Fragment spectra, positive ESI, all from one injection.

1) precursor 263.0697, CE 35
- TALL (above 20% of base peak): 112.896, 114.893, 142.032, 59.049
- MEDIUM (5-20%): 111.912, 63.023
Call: No confident match or formula. The spectrum may be mixed. RT 5.9 min.

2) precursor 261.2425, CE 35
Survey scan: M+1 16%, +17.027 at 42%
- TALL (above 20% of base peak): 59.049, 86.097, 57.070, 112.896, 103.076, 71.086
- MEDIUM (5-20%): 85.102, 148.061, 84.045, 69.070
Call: No annotation. RT 5.9 min.

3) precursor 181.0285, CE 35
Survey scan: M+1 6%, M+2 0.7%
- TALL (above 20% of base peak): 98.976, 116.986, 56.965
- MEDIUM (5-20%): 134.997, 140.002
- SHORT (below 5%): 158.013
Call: Reads as inorganic or metal-containing ion. RT 5.9 min.

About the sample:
Organism: Vibrio cholerae
Mass spectrometer: Thermo Fusion Orbitrap
Study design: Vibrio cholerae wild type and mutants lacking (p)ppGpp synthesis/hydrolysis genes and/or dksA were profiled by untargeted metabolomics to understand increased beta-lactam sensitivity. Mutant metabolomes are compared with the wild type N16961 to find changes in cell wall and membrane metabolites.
Run details: method: hilic pos; strain: N16961 background; material: bacterial cells
Project: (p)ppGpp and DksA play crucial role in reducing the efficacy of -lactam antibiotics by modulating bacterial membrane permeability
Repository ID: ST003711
